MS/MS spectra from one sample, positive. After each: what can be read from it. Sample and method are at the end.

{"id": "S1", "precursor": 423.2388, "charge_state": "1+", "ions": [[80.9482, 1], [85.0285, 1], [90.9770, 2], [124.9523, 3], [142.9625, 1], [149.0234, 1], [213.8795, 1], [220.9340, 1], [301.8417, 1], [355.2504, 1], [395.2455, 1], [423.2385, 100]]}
Losses from the precursor: CO to 395.2455. Low-mass fragments fit 85.0285 C4H5O2+. RT = 237 s Energy setting: 25.

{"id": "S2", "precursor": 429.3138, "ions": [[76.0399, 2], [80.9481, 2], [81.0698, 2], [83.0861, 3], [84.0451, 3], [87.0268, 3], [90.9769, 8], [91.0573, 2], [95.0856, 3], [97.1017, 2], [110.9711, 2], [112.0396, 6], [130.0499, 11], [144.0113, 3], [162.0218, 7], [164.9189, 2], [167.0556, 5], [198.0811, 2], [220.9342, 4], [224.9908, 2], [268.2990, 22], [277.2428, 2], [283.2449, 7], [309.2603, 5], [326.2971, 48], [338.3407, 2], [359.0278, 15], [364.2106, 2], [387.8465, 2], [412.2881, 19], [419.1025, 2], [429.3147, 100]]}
Losses from the precursor: NH3 to 412.2881. Low-mass fragments fit 130.0499 C5H8NO3+, 112.0396 C5H6NO2+, 95.0856 C7H11+, 83.0861 C6H11+. The spectrum may be mixed. RT = 282 s Energy setting: 25.

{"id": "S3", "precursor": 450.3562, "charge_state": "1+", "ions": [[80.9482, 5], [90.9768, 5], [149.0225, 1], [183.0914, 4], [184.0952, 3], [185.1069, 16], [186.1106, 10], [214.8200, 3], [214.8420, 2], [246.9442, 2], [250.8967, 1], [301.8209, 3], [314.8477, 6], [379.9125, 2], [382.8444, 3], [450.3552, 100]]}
Tentative composition C30H45N2O+. What was isolated is the M+1 isotope of that ion. RT = 288 s Energy setting: 25.

{"id": "S4", "precursor": 206.0551, "charge_state": "1+", "ions": [[86.0968, 13, "C5H12N+"], [146.9815, 100, "C2H5NaO4P+ (loss of C3H9N)"], [164.9185, 9], [164.9919, 2], [188.1067, 3], [206.0541, 59, "precursor"]]}
[M+Na]+ of C5H14NO4P; probably Phosphocholine, C[N+](C)(C)CCOP(=O)([O-])O or a near isomer. Likely class: Organic phosphoric acids and derivatives. RT = 232 s Energy setting: 25.
Candidates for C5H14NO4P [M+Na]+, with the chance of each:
Phosphocholine, C[N+](C)(C)CCOP(=O)([O-])O, p=0.44
not listed, p=0.56

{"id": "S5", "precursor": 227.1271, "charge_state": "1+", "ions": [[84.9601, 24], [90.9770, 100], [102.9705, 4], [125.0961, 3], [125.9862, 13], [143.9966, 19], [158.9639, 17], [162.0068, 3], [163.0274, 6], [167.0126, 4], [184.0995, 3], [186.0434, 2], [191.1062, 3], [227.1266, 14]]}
Tentative composition C12H19O4+. The call may need more than this one scan. Some main peaks are unassigned, so the spectrum may be mixed. The spectrum may be mixed. RT = 250 s Energy setting: 25.

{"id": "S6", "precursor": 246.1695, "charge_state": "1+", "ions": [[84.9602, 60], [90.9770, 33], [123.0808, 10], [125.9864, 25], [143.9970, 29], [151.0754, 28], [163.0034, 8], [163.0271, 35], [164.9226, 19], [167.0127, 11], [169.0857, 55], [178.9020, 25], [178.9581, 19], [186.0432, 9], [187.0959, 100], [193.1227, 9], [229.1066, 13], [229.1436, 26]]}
Composition C12H24NO4+; not identified further. The spectrum may be mixed. RT = 290 s Energy setting: 25.

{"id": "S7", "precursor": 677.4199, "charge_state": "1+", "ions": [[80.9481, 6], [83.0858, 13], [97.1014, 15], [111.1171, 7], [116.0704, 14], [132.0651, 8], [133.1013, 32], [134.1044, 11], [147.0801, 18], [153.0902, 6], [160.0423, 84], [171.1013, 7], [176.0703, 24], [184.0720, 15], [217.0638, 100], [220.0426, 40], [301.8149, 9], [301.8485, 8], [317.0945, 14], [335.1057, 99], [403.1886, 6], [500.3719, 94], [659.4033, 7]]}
Low-mass fragments fit 171.1013 C9H15O3+, 147.0801 C10H11O+, 133.1013 C10H13+, 116.0704 C5H10NO2+, 111.1171 C8H15+, 97.1014 C7H13+, 83.0858 C6H11+. RT = 265 s Energy setting: 25.

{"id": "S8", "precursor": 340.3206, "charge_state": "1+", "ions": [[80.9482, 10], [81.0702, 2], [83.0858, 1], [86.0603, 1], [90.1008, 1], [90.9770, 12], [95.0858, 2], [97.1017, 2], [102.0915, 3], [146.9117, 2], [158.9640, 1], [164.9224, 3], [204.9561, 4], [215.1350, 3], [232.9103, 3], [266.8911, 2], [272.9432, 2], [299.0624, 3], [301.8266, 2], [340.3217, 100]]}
Low-mass fragments fit 102.0915 C5H12NO+, 97.1017 C7H13+, 95.0858 C7H11+, 86.0603 C4H8NO+, 83.0858 C6H11+, 81.0702 C6H9+. RT = 262 s Energy setting: 25.

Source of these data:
Sample origin: Homo sapiens
MS platform: ABI Sciex 6600 TripleTOF
Material: Cultured cells
Strain: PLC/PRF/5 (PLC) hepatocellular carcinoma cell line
Genotype: circLARP2 knockout
Run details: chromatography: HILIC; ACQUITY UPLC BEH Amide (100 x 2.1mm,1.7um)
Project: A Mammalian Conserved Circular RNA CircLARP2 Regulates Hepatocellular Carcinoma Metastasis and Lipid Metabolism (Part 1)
